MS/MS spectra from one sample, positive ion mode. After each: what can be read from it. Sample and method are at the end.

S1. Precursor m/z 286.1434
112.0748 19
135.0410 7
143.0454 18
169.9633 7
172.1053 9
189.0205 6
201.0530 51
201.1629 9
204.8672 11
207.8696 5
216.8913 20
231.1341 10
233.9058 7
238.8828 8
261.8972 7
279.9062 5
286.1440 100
Tentatively Piperine, O=C(C=CC=Cc1ccc2c(c1)OCO2)N1CCCCC1 or a related isomer (C17H19NO3, [M+H]+). Observed at 3.9 min.

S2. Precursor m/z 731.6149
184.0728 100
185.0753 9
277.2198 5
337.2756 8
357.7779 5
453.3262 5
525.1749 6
Candidate ion formulas, none certain: C41H83N2O8+ (56% of fragment height). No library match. Observed at 4.6 min.

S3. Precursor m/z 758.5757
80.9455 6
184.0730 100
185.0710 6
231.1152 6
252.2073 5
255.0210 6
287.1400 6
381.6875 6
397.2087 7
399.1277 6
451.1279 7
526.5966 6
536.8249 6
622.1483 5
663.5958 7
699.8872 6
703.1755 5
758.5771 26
Likely formula C42H80NO8P ([M+H]+, ion C42H81NO8P+). This scan alone may not settle the call. Confidence 0.82. Observed at 4.1 min.
Peak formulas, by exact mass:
  m/z 663.5958 C42H79O5+

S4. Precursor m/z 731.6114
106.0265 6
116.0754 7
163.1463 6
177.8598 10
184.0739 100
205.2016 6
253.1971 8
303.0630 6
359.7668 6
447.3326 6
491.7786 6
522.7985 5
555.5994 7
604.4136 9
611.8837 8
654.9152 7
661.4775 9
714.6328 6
Tentative composition C41H84N2O6P+. This scan alone may not settle the call. Confidence 0.87. Observed at 4.4 min.
Peak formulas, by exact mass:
  m/z 163.1463 C12H19+
  m/z 447.3326 C23H48N2O4P+

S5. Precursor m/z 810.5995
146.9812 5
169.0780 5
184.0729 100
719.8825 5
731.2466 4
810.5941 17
Likely the lipid PC 38:4 (C46H84NO8P, [M+H]+). Confidence 0.75. Observed at 4.4 min.
Peak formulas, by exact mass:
  m/z 184.0729 C5H15NO4P+
  m/z 810.5941 C46H85NO8P+ precursor

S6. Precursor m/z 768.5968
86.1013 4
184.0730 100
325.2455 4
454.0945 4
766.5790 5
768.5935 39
Tentatively the lipid PC O-36:4 (C44H82NO7P, [M+H]+). Confidence 0.65. Observed at 4.7 min.
Peak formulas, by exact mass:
  m/z 325.2455 C16H38O4P+
  m/z 768.5935 C44H83NO7P+ precursor

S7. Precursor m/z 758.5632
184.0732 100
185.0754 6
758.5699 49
Tentatively the lipid PC 34:2 (C42H80NO8P, [M+H]+). Confidence 0.53. Observed at 4.7 min.

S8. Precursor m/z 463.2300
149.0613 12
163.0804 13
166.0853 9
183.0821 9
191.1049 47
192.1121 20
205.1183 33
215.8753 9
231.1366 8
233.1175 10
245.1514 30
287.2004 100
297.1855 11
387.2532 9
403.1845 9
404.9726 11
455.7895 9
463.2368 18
The ion is C25H35O8+. This scan alone may not settle the call. Confidence 0.95. Observed at 4.1 min.
Peak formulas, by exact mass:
  m/z 191.1049 C12H15O2+
  m/z 231.1366 C15H19O2+
  m/z 233.1175 C14H17O3+
  m/z 245.1514 C16H21O2+
  m/z 287.2004 C19H27O2+
  m/z 297.1855 C20H25O2+

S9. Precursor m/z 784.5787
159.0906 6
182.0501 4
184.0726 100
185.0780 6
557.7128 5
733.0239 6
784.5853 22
Tentatively the lipid PC 36:3 (C44H82NO8P, [M+H]+). Confidence 0.58. Observed at 4.3 min.
Peak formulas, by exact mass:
  m/z 184.0726 C5H15NO4P+
  m/z 784.5853 C44H83NO8P+ precursor

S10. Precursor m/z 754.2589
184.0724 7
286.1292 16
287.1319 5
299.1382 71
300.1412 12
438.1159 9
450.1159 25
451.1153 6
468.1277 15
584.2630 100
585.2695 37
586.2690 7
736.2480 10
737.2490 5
Candidate ion formulas, none certain: C27H48NO23+ (98% of fragment height); C34H44NO18+ (98% of fragment height); C40H40N3O12+ (100% of fragment height). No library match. Observed at 3.9 min.

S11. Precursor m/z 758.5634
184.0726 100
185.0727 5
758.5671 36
Likely the lipid PC 34:2 (C42H80NO8P, [M+H]+). Confidence 0.75. Observed at 4.4 min.
Peak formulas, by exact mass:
  m/z 184.0726 C5H15NO4P+
  m/z 758.5671 C42H81NO8P+ precursor

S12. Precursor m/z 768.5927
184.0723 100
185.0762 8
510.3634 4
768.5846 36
Tentative composition C44H83NO7P+. Likely class: Glycerophospholipids. Confidence 0.87. Observed at 4.6 min.
Peak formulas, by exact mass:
  m/z 184.0723 C5H15NO4P+
  m/z 510.3634 C29H53NO4P+
  m/z 768.5846 C44H83NO7P+ precursor

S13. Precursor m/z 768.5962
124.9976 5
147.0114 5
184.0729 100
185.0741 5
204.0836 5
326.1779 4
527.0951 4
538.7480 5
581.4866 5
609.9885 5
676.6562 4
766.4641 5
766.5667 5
Likely formula C44H82NO7P ([M+H]+, ion C44H83NO7P+). This scan alone may not settle the call. Confidence 0.79. Observed at 4.5 min.
Peak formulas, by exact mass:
  m/z 124.9976 C2H6O4P+
  m/z 581.4866 C32H70O6P+

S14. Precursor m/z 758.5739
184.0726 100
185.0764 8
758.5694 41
Tentatively the lipid PC 34:2 (C42H80NO8P, [M+H]+). Confidence 0.53. Observed at 4.7 min.
Peak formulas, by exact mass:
  m/z 184.0726 C5H15NO4P+
  m/z 758.5694 C42H81NO8P+ precursor

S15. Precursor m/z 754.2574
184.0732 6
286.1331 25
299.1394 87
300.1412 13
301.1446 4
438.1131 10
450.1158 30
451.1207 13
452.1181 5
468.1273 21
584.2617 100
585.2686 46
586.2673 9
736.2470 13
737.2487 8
Mass differences fit H2O to 736.2470. Candidate ion formulas, none certain: C34H44NO18+ (100% of fragment height). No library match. Observed at 3.9 min.

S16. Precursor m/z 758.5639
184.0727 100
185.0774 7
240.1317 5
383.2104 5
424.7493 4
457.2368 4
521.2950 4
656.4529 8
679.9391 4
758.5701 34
Likely formula C42H80NO8P ([M+H]+, ion C42H81NO8P+). Confidence 0.75. Observed at 4.3 min.
Peak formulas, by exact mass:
  m/z 184.0727 C5H15NO4P+
  m/z 758.5701 C42H81NO8P+ precursor

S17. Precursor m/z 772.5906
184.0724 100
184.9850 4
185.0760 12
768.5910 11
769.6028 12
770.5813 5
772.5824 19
Tentative composition C43H83NO8P+. This scan alone may not settle the call. Confidence 0.73. Observed at 4.8 min.
Peak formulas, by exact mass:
  m/z 184.0724 C5H15NO4P+
  m/z 184.9850 C3H6O7P+
  m/z 772.5824 C43H83NO8P+ precursor

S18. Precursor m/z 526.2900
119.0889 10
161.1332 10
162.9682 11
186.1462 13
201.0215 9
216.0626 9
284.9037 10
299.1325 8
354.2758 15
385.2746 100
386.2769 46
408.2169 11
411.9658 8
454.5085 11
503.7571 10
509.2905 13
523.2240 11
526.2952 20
Tentative composition C27H45NO7P+. Likely class: Glycerophospholipids. Confidence 0.75. Observed at 4.2 min.
Peak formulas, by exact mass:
  m/z 161.1332 C12H17+
  m/z 186.1462 C10H20NO2+
  m/z 385.2746 C25H37O3+
  m/z 526.2952 C27H45NO7P+ precursor

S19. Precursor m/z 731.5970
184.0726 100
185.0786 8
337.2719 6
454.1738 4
Tentative composition C41H84N2O6P+. This scan alone may not settle the call. Confidence 0.89. Observed at 4.6 min.
Peak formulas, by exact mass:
  m/z 184.0726 C5H15NO4P+

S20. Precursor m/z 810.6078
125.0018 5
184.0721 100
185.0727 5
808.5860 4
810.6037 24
Tentative composition C46H85NO8P+. Confidence 0.51. Observed at 4.6 min.
Peak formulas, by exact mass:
  m/z 184.0721 C5H15NO4P+
  m/z 810.6037 C46H85NO8P+ precursor

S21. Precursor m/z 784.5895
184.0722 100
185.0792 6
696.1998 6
Tentative composition C44H83NO8P+. Confidence 0.54. Observed at 4.3 min.
Peak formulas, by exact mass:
  m/z 184.0722 C5H15NO4P+
  m/z 185.0792 C9H13O4+

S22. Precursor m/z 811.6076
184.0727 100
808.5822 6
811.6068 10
Tentatively the lipid PC 38:4 (C46H84NO8P, [M+H]+). What was isolated is the M+1 isotope of that ion. Confidence 0.52. Observed at 4.5 min.

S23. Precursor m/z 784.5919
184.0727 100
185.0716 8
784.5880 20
Tentatively the lipid PC 36:3 (C44H82NO8P, [M+H]+). Confidence 0.58. Observed at 4.4 min.
Peak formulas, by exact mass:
  m/z 184.0727 C5H15NO4P+
  m/z 784.5880 C44H83NO8P+ precursor

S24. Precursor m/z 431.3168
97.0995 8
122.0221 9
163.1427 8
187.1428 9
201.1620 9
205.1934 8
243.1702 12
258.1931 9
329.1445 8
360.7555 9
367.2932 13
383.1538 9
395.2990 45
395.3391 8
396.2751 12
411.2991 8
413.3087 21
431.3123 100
Tentative composition C27H43O4+. Observed at 4.4 min.

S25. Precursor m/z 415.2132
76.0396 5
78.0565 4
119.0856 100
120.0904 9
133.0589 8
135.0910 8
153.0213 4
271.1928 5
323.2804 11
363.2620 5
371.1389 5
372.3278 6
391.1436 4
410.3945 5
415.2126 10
The ion is C24H31O6+. This scan alone may not settle the call. Confidence 0.91. Observed at 4.0 min.
Peak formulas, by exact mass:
  m/z 119.0856 C9H11+
  m/z 415.2126 C24H31O6+ precursor

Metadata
Source: Homo sapiens
Mass spectrometer: maXis
Dataset: DrugMetabolism
